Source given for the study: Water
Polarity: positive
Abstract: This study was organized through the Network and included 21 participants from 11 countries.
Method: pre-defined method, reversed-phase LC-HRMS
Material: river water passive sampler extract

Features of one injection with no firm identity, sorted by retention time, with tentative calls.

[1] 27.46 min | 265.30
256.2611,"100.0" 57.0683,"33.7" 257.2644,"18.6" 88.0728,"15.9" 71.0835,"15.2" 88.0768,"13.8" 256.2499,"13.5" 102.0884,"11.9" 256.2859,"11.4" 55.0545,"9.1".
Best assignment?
Small ions: 55.0545 C4H7+. No confident formula. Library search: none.

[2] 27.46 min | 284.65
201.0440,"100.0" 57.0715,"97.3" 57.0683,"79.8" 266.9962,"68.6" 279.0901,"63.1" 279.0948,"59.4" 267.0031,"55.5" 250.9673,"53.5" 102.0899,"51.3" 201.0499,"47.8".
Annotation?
No confident formula. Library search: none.

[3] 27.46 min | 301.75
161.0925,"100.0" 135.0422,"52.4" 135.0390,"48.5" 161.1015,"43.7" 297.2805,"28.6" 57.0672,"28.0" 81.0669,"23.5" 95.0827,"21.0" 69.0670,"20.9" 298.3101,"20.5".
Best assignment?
No confident formula. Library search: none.

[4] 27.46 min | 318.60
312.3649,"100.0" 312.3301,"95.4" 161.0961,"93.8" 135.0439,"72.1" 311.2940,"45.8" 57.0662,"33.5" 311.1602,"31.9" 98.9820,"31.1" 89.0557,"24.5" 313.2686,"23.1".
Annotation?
No confident formula. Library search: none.

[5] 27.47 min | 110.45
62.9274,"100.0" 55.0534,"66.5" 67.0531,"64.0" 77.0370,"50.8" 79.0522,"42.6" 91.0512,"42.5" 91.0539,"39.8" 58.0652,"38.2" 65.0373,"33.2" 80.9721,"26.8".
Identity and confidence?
No confident formula. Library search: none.

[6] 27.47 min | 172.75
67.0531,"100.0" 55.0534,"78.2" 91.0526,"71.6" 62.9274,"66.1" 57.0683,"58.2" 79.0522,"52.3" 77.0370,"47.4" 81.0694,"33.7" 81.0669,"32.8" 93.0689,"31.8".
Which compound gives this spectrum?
No confident formula. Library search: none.

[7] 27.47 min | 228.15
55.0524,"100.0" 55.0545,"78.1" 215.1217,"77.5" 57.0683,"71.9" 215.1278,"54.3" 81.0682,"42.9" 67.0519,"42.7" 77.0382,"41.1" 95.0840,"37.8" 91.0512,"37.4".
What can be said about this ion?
Small ions: 77.0382 C6H5+, 55.0545 C4H7+. No confident formula. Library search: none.

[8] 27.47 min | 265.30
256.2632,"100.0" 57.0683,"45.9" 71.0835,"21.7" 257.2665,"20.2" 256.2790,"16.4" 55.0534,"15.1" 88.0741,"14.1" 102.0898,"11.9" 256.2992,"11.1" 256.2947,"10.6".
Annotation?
No confident formula. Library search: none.

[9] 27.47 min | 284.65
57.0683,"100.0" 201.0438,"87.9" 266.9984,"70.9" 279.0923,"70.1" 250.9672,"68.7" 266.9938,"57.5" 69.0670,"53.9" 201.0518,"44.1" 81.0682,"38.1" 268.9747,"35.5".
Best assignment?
No confident formula. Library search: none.

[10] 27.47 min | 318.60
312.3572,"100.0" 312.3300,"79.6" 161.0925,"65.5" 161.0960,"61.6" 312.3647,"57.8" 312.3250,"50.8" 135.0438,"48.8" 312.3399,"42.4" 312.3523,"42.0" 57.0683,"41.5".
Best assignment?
No confident formula. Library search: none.

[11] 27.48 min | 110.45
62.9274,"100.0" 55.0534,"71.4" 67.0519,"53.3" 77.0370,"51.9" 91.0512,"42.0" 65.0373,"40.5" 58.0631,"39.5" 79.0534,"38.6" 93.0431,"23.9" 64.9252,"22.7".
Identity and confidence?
No confident formula. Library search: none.

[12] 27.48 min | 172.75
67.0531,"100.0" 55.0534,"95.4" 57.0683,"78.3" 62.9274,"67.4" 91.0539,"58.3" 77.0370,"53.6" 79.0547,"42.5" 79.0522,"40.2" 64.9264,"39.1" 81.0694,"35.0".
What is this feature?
No confident formula. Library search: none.

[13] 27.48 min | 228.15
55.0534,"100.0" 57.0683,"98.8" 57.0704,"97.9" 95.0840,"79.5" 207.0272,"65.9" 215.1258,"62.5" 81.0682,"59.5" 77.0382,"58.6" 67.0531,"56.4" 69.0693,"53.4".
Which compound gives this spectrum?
Small ions: 77.0382 C6H5+, 57.0704 C4H9+. No confident formula. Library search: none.

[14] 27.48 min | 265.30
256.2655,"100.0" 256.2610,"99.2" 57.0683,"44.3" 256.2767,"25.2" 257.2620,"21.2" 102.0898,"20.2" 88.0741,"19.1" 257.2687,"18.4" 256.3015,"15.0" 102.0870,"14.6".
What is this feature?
No confident formula. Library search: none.

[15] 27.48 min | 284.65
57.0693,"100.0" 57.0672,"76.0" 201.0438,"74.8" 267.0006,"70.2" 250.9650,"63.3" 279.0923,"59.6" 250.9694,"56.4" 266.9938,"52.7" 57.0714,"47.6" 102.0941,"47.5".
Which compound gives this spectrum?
No confident formula. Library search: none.

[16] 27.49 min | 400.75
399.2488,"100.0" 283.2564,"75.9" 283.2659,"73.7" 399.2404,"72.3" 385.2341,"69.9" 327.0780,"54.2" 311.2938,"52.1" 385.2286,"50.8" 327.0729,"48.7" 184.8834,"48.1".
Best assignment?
No confident formula. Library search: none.

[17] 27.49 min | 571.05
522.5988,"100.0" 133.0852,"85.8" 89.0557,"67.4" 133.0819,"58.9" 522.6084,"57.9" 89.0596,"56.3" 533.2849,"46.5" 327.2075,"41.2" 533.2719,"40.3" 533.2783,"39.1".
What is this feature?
Small ions: 89.0596 C4H9O2+. No confident formula. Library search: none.

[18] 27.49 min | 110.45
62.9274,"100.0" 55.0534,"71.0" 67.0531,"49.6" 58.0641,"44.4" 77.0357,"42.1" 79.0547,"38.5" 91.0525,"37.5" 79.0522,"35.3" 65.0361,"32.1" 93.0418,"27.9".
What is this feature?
No confident formula. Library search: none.

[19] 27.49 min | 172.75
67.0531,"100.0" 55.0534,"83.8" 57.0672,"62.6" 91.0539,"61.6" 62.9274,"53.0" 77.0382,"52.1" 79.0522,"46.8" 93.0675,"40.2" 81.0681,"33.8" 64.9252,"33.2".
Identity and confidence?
No confident formula. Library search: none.

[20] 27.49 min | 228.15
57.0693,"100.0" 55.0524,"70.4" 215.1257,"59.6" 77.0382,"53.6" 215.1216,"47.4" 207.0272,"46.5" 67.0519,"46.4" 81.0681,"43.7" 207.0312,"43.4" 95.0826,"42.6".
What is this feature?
Small ions: 77.0382 C6H5+. No confident formula. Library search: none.

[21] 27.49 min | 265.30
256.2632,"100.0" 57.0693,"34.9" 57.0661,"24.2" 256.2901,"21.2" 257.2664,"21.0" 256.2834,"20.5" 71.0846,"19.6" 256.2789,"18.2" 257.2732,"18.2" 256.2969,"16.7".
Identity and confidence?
No confident formula. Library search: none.

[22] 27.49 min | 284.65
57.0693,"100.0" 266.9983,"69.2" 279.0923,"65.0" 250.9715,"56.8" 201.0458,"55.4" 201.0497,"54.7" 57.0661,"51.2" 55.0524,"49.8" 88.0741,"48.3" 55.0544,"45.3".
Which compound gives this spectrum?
Small ions: 55.0544 C4H7+. No confident formula. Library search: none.

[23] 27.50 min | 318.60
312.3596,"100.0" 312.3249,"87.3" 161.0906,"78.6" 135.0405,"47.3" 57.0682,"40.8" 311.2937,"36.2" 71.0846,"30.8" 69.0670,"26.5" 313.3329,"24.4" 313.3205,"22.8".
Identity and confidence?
No confident formula. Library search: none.

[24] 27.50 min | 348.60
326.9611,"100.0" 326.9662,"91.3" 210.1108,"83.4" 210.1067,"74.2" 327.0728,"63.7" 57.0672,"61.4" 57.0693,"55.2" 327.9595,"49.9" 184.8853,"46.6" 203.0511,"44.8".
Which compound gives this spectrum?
No confident formula. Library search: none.

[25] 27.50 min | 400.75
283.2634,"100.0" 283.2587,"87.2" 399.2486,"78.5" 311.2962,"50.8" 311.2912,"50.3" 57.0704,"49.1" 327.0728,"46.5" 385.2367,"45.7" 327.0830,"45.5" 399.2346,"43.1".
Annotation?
Small ions: 57.0704 C4H9+. No confident formula. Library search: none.

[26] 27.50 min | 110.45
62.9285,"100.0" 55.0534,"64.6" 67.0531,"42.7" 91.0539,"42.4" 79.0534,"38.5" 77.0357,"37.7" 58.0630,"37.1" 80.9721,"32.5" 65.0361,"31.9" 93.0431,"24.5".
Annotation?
No confident formula. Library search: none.

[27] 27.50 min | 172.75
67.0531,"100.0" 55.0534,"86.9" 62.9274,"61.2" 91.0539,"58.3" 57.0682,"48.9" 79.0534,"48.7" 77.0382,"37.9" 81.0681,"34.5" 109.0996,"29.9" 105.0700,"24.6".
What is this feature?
No confident formula. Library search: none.

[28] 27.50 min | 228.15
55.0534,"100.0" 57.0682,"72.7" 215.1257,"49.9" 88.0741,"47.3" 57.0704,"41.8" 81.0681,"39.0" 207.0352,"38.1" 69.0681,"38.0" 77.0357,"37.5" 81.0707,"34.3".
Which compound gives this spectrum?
Small ions: 57.0704 C4H9+. No confident formula. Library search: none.

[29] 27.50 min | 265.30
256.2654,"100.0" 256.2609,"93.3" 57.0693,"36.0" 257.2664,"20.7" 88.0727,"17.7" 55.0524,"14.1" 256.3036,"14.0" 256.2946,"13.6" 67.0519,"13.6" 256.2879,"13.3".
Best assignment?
No confident formula. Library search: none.

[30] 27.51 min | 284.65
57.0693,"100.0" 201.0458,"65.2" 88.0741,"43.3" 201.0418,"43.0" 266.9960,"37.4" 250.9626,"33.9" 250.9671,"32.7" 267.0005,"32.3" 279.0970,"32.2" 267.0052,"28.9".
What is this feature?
No confident formula. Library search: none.
